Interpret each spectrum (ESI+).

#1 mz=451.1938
mz: 391.1727, intensity: 100
mz: 451.1927, intensity: 80, label: C21H32NaO9+ (precursor)
mz: 303.1198, intensity: 42, label: C15H20NaO5+
mz: 373.1616, intensity: 16
mz: 285.1098, intensity: 16, label: C15H18NaO4+
mz: 392.1765, intensity: 4
mz: 433.1812, intensity: 3
mz: 391.2469, intensity: 3
mz: 374.1668, intensity: 3
mz: 267.0974, intensity: 3
Best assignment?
Ion formula probably C21H32NaO9+. This scan alone may not settle the call. Eluted at 1.5 min.

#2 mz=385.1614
mz: 341.1725, intensity: 100, label: C19H26NaO4+
mz: 385.1614, intensity: 15, label: C20H26NaO6+ (precursor)
mz: 297.1811, intensity: 11, label: C18H26NaO2+
mz: 342.1761, intensity: 3
Annotation?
Ion formula probably C20H26NaO6+. This scan alone may not settle the call. Eluted at 1.9 min.

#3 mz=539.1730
mz: 329.0840, intensity: 100
mz: 185.0435, intensity: 77, label: C8H9O5+
mz: 177.0511, intensity: 35, label: C8H10NaO3+
mz: 169.0458, intensity: 34, label: C6H10NaO4+
mz: 267.0822, intensity: 33, label: C11H16NaO6+
mz: 477.1768, intensity: 31
mz: 233.0780, intensity: 30, label: C11H14NaO4+
mz: 395.1273, intensity: 27, label: C17H24NaO9+
mz: 479.1521, intensity: 26
mz: 539.1711, intensity: 24, label: C23H32NaO13+ (precursor)
mz: 227.0514, intensity: 21, label: C8H12NaO6+
mz: 500.0791, intensity: 19
mz: 312.1329, intensity: 19, label: C17H21NaO4+•
mz: 127.0364, intensity: 18, label: C4H8NaO3+
What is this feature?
Tentatively COc1cc(C=CCO)cc(OC)c1OC1OC(COC(=O)CC(C)(O)CC(=O)O)C(O)C(O)C1O or a related isomer (C23H32O13, [M+Na]+). Class: Saccharolipids. Eluted at 1.5 min.
Structure candidates for C23H32O13 [M+Na]+, most likely first: 0.44 COc1cc(C=CCO)cc(OC)c1OC1OC(COC(=O)CC(C)(O)CC(=O)O)C(O)C(O)C1O; 0.05 COC(=O)CCc1ccc(OC)cc1OC1OC(COC(=O)CC(C)(O)CC(=O)O)C(O)C(O)C1O; 0.51 something else

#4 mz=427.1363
mz: 427.1365, intensity: 100, label: C21H24NaO8+ (precursor)
mz: 383.1461, intensity: 95, label: C20H24NaO6+
mz: 351.1187, intensity: 21
mz: 355.1507, intensity: 17
mz: 323.1253, intensity: 16
mz: 399.1417, intensity: 6, label: C20H24NaO7+
mz: 339.1584, intensity: 6
mz: 334.3164, intensity: 3
mz: 342.1750, intensity: 3
mz: 352.1207, intensity: 3
mz: 399.1136, intensity: 3
mz: 383.2212, intensity: 3
What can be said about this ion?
Likely formula C21H24O8 ([M+Na]+, ion C21H24NaO8+). Eluted at 2.0 min.

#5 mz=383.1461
mz: 339.1568, intensity: 100, label: C19H24NaO4+
mz: 311.1597, intensity: 23, label: C18H24NaO3+
mz: 309.1452, intensity: 18, label: C18H22NaO3+
mz: 383.1483, intensity: 16, label: C20H24NaO6+ (precursor)
mz: 308.1385, intensity: 13
mz: 98.9745, intensity: 9
mz: 323.2156, intensity: 8
mz: 318.1844, intensity: 7
mz: 281.1474, intensity: 6
mz: 270.0592, intensity: 6
mz: 297.0387, intensity: 4
mz: 291.0984, intensity: 3
Which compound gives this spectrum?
Ion formula probably C20H24NaO6+. This scan alone may not settle the call. Eluted at 1.8 min.

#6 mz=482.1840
mz: 209.1330, intensity: 100, label: C16H17+
mz: 213.1264, intensity: 91, label: C15H17O+
mz: 171.1158, intensity: 86, label: C13H15+
mz: 100.0213, intensity: 84, label: C4H6NS+
mz: 404.1500, intensity: 83, label: C21H26NO5S+
mz: 185.1325, intensity: 73, label: C14H17+
mz: 211.1471, intensity: 68, label: C16H19+
mz: 358.1442, intensity: 67, label: C20H24NO3S+
mz: 386.1404, intensity: 53, label: C21H24NO4S+
mz: 197.1298, intensity: 51
mz: 259.1316, intensity: 50, label: C16H19O3+
mz: 340.1347, intensity: 46, label: C20H22NO2S+
mz: 73.0274, intensity: 43, label: C3H5O2+
mz: 229.1570, intensity: 39, label: C16H21O+
Which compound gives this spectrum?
Ion formula probably C23H32NO8S+. This scan alone may not settle the call. Eluted at 1.4 min.

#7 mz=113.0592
mz: 55.0175, intensity: 100, label: C3H3O+
mz: 58.9586, intensity: 20
mz: 71.9885, intensity: 15
mz: 84.9588, intensity: 14
mz: 40.9693, intensity: 11
mz: 71.9265, intensity: 7
mz: 68.0494, intensity: 5
mz: 55.0487, intensity: 4
Which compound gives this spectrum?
Likely formula C6H8O2 ([M+H]+, ion C6H9O2+). Eluted at 2.0 min.

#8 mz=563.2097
mz: 563.2108, intensity: 100, label: C26H36NaO12+ (precursor)
mz: 519.2205, intensity: 51, label: C25H36NaO10+
mz: 357.1668, intensity: 13
mz: 519.2781, intensity: 8
mz: 520.2209, intensity: 2
mz: 401.1556, intensity: 2
Best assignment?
Ion formula probably C26H36NaO12+. This scan alone may not settle the call. Eluted at 1.5 min.

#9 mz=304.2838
mz: 304.2843, intensity: 100, label: C17H38NO3+ (precursor)
mz: 256.2632, intensity: 77, label: C16H34NO+
mz: 74.0596, intensity: 21, label: C3H8NO+
mz: 122.0809, intensity: 16, label: C4H12NO3+
mz: 58.0648, intensity: 13, label: C3H8N+
mz: 57.0688, intensity: 13, label: C4H9+
mz: 56.0493, intensity: 11, label: C3H6N+
mz: 118.0866, intensity: 9, label: C5H12NO2+
mz: 88.0751, intensity: 9, label: C4H10NO+
mz: 60.0435, intensity: 8, label: C2H6NO+
mz: 85.0999, intensity: 6, label: C6H13+
mz: 71.0842, intensity: 5, label: C5H11+
mz: 44.0491, intensity: 5, label: C2H6N+
mz: 286.2752, intensity: 5
Best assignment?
Tentatively N,N-bis(2-hydroxyethyl)tridecan-1-amine oxide, CCCCCCCCCCCCC[N+]([O-])(CCO)CCO or a related isomer (C17H37NO3, [M+H]+). Class: Organonitrogen compounds. Eluted at 1.7 min.
Structure candidates for C17H37NO3 [M+H]+, most likely first: 0.54 N,N-bis(2-hydroxyethyl)tridecan-1-amine oxide, CCCCCCCCCCCCC[N+]([O-])(CCO)CCO; 0.46 something else

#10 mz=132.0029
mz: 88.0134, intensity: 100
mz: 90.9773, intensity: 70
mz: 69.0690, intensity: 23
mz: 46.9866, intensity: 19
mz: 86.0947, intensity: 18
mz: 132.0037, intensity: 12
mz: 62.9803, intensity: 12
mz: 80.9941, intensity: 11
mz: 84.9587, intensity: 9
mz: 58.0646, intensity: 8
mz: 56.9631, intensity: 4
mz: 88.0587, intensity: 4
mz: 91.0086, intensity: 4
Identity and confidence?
Probably not a sample metabolite as such: salt cluster ion, C3H4NO2Na2+. This scan alone may not settle the call. Eluted at 1.3 min.

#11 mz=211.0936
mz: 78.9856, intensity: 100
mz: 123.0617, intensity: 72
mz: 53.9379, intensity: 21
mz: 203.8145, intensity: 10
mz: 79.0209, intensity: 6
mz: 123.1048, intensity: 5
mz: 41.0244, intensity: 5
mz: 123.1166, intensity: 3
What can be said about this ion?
Ion formula probably C9H16NaO4+. This scan alone may not settle the call. Much of the strong signal is not assigned to this ion. Eluted at 1.5 min.

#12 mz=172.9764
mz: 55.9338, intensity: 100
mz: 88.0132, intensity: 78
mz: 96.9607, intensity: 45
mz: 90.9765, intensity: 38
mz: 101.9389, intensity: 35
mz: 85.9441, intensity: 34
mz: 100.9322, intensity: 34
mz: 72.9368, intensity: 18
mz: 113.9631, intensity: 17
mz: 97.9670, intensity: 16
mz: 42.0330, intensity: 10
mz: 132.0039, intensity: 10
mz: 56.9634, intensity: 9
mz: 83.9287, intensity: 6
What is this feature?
Reads as inorganic or metal-containing ion. Eluted at 1.3 min.

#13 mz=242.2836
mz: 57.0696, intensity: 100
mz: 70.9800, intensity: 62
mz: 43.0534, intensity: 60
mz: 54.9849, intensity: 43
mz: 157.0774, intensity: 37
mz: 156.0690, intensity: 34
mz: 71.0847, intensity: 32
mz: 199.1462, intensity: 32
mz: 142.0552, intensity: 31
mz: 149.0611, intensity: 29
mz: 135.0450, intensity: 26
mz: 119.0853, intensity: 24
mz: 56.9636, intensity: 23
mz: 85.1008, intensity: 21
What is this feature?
The ion is C16H36N+. Much of the strong signal is not assigned to this ion. Eluted at 1.9 min.

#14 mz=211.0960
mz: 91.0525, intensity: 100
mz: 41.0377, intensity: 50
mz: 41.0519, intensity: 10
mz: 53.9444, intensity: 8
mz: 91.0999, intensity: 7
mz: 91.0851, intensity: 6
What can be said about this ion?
The ion is C11H15O4+. This scan alone may not settle the call. Much of the strong signal is not assigned to this ion. Eluted at 1.5 min.

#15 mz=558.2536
mz: 209.1319, intensity: 100, label: C16H17+
mz: 197.1325, intensity: 93, label: C15H17+
mz: 211.1472, intensity: 80, label: C16H19+
mz: 227.1429, intensity: 78, label: C16H19O+
mz: 237.1257, intensity: 48, label: C17H17O+
mz: 255.1382, intensity: 30, label: C17H19O2+
mz: 213.1268, intensity: 29, label: C15H17O+
mz: 199.1469, intensity: 29, label: C15H19+
mz: 191.1058, intensity: 28, label: C12H15O2+
mz: 205.0848, intensity: 28, label: C12H13O3+
mz: 183.1157, intensity: 26, label: C14H15+
mz: 185.1316, intensity: 25, label: C14H17+
mz: 273.1469, intensity: 22, label: C17H21O3+
mz: 301.1423, intensity: 22, label: C18H21O4+
What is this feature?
Likely formula C26H36O12 ([M+NH4]+, ion C26H40NO12+). Eluted at 1.4 min.

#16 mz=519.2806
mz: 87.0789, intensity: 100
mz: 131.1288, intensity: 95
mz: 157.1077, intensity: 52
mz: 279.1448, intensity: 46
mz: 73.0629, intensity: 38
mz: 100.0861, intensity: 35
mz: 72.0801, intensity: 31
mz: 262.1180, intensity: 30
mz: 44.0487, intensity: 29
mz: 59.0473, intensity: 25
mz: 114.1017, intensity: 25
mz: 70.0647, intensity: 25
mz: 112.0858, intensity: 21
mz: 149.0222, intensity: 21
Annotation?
Low-mass fragments fit 131.1288 C5H15N4+, 72.0801 C4H10N+, 70.0647 C4H8N+, 44.0487 C2H6N+. Eluted at 1.5 min.

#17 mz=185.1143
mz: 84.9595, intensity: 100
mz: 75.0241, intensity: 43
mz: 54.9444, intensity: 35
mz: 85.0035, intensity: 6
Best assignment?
Reads as inorganic or metal-containing ion. This scan alone may not settle the call. Eluted at 1.5 min.

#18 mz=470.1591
mz: 131.0484, intensity: 100, label: C9H7O+
mz: 76.0214, intensity: 54, label: C2H6NS+
mz: 103.0537, intensity: 30, label: C8H7+
mz: 84.0442, intensity: 10, label: C4H6NO+
mz: 77.0385, intensity: 6, label: C6H5+
mz: 144.0112, intensity: 6, label: C5H6NO2S+
mz: 106.0374, intensity: 5
mz: 116.0154, intensity: 5, label: C4H6NOS+
mz: 132.0532, intensity: 4
mz: 245.0580, intensity: 4
mz: 163.0761, intensity: 4
mz: 170.0266, intensity: 4, label: C7H8NO2S+
mz: 161.0944, intensity: 4
mz: 79.0546, intensity: 4, label: C6H7+
What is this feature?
Ion formula probably C20H28N3O8S+. Eluted at 1.4 min.

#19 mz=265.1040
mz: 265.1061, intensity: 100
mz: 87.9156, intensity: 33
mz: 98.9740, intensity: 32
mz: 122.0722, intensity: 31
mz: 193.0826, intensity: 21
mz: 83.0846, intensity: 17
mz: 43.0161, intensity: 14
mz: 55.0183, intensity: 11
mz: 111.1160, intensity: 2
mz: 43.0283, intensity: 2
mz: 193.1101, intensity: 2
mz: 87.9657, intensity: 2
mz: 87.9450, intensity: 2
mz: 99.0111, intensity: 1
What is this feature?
Low-mass fragments fit 111.1160 C8H15+, 83.0846 C6H11+, 55.0183 C3H3O+. Eluted at 2.1 min.

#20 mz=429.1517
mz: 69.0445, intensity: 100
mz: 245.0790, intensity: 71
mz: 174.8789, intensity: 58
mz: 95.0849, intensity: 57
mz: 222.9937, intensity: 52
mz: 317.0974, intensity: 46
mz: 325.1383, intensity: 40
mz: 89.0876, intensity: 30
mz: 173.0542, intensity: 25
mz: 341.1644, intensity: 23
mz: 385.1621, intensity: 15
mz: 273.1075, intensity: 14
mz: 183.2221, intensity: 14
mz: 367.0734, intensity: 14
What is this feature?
Ion formula probably C21H26NaO8+. This scan alone may not settle the call. Much of the strong signal is not assigned to this ion. Eluted at 1.8 min.

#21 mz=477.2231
mz: 81.0693, intensity: 100, label: C6H9+
mz: 181.0484, intensity: 89, label: C9H9O4+
mz: 137.1330, intensity: 73, label: C10H17+
mz: 87.0548, intensity: 48, label: C3H7N2O+
mz: 133.0592, intensity: 42, label: C4H9N2O3+
mz: 163.0363, intensity: 39
mz: 135.0430, intensity: 37, label: C8H7O2+
mz: 57.0690, intensity: 36, label: C4H9+
mz: 191.0330, intensity: 32, label: C10H7O4+
mz: 95.0860, intensity: 31, label: C7H11+
mz: 88.0395, intensity: 26, label: C3H6NO2+
mz: 209.0463, intensity: 24, label: C13H7NO2+•
mz: 105.0319, intensity: 23, label: C7H5O+
mz: 191.1069, intensity: 22, label: C12H15O2+
Best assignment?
Likely formula C24H32N2O8 ([M+H]+, ion C24H33N2O8+). Class: Carboxylic acids and derivatives. Eluted at 1.8 min.

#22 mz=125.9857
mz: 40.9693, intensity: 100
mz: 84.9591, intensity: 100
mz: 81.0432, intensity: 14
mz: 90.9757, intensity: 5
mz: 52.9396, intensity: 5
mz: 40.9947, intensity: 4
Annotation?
Reads as inorganic or metal-containing ion. Eluted at 2.0 min.

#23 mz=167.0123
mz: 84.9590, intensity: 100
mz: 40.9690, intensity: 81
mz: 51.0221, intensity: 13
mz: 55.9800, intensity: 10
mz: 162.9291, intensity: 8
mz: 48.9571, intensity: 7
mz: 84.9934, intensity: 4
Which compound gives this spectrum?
Reads as inorganic or metal-containing ion. This scan alone may not settle the call. Eluted at 2.0 min.

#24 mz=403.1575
mz: 98.9738, intensity: 100
mz: 191.0154, intensity: 58, label: C4H8NaO7+
mz: 129.0692, intensity: 57, label: C10H9+
mz: 109.0278, intensity: 55, label: C6H5O2+
mz: 225.1261, intensity: 50
mz: 147.0802, intensity: 44, label: C10H11O+
mz: 110.9746, intensity: 41
mz: 81.0320, intensity: 30, label: C3H6NaO+
mz: 185.0947, intensity: 29, label: C13H13O+
mz: 114.0349, intensity: 26
mz: 271.1006, intensity: 25, label: C9H19O9+
mz: 163.1102, intensity: 24, label: C11H15O+
mz: 225.0045, intensity: 23
mz: 117.0344, intensity: 21
What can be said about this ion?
Ion formula probably C16H28NaO10+. This scan alone may not settle the call. Eluted at 1.4 min.

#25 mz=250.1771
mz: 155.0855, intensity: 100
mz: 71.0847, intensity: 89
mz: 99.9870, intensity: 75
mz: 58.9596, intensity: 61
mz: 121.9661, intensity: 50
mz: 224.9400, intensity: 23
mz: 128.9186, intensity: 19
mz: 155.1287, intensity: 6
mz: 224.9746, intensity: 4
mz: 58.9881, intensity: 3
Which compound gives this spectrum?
The ion is C13H25NNaO2+. This ion alone may not settle the call. Much of the strong signal is not assigned to this ion. Eluted at 1.9 min.

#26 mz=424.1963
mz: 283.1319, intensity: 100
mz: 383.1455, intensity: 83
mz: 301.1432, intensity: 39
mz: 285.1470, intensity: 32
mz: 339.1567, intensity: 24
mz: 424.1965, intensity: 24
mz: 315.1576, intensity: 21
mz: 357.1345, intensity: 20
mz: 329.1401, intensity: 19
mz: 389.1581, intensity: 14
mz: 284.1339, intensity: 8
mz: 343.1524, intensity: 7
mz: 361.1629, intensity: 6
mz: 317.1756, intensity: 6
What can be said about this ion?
Reads as metal adduct ion. Eluted at 1.8 min.

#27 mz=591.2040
mz: 591.2053, intensity: 100, label: C27H36NaO13+ (precursor)
mz: 547.2157, intensity: 41, label: C26H36NaO11+
mz: 385.1622, intensity: 23
mz: 429.1518, intensity: 4
mz: 548.2180, intensity: 1
Best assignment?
Ion formula probably C27H36NaO13+. This ion alone may not settle the call. Eluted at 1.6 min.

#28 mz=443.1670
mz: 169.1002, intensity: 100, label: C13H13+
mz: 197.1327, intensity: 80, label: C15H17+
mz: 71.0671, intensity: 60
mz: 143.0847, intensity: 60, label: C11H11+
mz: 246.0800, intensity: 59
mz: 129.0700, intensity: 48, label: C10H9+
mz: 155.0865, intensity: 47
mz: 339.1577, intensity: 40
mz: 182.1095, intensity: 34, label: C14H14+•
mz: 181.1028, intensity: 26
mz: 432.8581, intensity: 20
mz: 183.1168, intensity: 19, label: C14H15+
mz: 172.1727, intensity: 18
mz: 168.0901, intensity: 18
Best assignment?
Ion formula probably C22H28NaO8+. Eluted at 1.8 min.

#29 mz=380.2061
mz: 271.1694, intensity: 100, label: C18H23O2+
mz: 317.1750, intensity: 23, label: C19H25O4+
mz: 345.1693, intensity: 21, label: C20H25O5+
mz: 380.2060, intensity: 17, label: C20H30NO6+ (precursor)
mz: 299.1629, intensity: 15, label: C19H23O3+
mz: 211.1478, intensity: 11, label: C16H19+
mz: 197.1319, intensity: 8, label: C15H17+
mz: 239.1422, intensity: 6, label: C17H19O+
mz: 272.1737, intensity: 5
mz: 257.1530, intensity: 4, label: C17H21O2+
mz: 313.1442, intensity: 4
mz: 327.1595, intensity: 3
mz: 271.2505, intensity: 3
Annotation?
Likely formula C20H26O6 ([M+NH4]+, ion C20H30NO6+). Eluted at 1.9 min.
Structure candidates for C20H26O6 [M+NH4]+, most likely first: 0.16 C=CC1(C)CCC2C(C)(C)C3C=C(CC(=O)OC)C2(OC3=O)C1C(=O)O; 0.09 gibberellin A25, C=C1CC23CC1CCC2C1(C(=O)O)CCCC(C)(C(=O)O)C1C3C(=O)O; 0.07 C=C1CC23CC1CCC2C12CC(OC)C(O)C(C)(C(=O)O1)C2C3C(=O)O; 0.68 something else

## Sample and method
Source: Thapsia garganica
Preparation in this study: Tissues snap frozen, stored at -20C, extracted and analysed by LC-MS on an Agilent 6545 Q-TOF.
Title: Thapsia Chemical Defense
MassIVE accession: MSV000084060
